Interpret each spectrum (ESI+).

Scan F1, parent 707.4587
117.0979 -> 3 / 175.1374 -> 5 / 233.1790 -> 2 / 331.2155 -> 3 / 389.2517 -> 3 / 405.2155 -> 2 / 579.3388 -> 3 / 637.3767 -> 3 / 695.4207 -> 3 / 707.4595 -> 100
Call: Tentative composition C34H68NaO13+. A better scan would help confirm this. Retention 490 s.

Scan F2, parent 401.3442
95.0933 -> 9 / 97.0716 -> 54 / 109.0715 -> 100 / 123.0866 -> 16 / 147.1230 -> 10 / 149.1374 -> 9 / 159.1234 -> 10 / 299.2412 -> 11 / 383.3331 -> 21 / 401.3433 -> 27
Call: Ion C27H45O2+, likely [M+H]+ of C27H44O2; structure open. Much of the strong signal is not assigned to this ion. Retention 491 s.

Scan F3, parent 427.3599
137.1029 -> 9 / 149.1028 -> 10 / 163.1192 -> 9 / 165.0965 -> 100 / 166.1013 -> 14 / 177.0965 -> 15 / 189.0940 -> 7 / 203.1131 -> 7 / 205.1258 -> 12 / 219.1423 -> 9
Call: Tentative composition C29H47O2+. A better scan would help confirm this. Much of the strong signal is not assigned to this ion. Retention 497 s.

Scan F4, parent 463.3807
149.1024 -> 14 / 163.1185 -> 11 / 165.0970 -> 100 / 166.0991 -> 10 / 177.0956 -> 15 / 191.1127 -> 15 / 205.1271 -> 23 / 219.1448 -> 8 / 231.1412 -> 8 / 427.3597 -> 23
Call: Tentative composition C29H51O4+. Another ion of the same compound would help confirm this. Much of the strong signal is not assigned to this ion. Retention 499 s.

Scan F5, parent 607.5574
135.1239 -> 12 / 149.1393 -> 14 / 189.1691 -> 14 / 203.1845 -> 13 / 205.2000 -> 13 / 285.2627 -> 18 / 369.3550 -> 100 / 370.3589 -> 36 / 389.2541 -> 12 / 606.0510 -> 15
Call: Small ions: 149.1393 C5H17N4O+. Formula: undetermined. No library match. Retention 506 s.

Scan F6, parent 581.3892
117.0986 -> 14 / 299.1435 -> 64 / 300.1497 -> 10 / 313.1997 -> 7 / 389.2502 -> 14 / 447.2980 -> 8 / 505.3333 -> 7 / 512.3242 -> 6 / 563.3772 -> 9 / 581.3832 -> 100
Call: Losses from the precursor: H2O to 563.3772. Ranked ion formulas (unconfirmed): C37H49N4O2+ 0.09. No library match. Retention 534 s.

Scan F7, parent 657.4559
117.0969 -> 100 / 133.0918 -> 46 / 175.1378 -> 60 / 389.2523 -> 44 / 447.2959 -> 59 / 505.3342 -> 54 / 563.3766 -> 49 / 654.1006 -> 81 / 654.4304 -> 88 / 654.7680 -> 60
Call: Tentative composition C34H66NaO10+. This spectrum alone may not be enough to confirm it. Much of the strong signal is not assigned to this ion. Retention 573 s.

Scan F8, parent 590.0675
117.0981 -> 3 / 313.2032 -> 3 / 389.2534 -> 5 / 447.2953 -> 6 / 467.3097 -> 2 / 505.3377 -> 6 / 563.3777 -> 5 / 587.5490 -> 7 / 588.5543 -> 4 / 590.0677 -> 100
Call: Likely inorganic or metal-containing ion. A better scan would help confirm this. Retention 603 s.

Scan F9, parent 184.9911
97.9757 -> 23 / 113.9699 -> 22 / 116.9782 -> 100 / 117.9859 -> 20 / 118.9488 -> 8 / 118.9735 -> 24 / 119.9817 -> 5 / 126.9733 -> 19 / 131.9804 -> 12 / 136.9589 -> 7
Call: Likely inorganic or metal-containing ion. Retention 745 s.

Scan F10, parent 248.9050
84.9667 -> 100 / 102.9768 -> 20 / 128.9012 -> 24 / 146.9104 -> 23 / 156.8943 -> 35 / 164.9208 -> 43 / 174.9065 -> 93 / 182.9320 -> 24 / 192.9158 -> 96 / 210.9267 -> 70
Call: Likely inorganic or metal-containing ion. Retention 746 s.

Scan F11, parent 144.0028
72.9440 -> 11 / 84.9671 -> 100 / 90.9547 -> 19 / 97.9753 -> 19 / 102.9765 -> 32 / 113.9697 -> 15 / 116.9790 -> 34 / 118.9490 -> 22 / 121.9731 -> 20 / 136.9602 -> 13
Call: Likely inorganic or metal-containing ion. Retention 747 s.

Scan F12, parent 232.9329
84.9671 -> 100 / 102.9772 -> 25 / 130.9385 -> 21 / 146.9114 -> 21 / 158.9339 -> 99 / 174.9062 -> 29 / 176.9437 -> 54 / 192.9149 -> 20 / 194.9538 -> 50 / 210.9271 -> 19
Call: Likely inorganic or metal-containing ion. Retention 748 s.

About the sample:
Mass spectrometer: impact
Preparation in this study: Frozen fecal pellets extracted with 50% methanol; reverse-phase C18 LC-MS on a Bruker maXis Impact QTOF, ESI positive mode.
Method: LC-MS C18 positive ESI, maXis Impact
Run type: pooled QC
Keywords: Chagas, fecal, Trypanosoma cruzi
Repository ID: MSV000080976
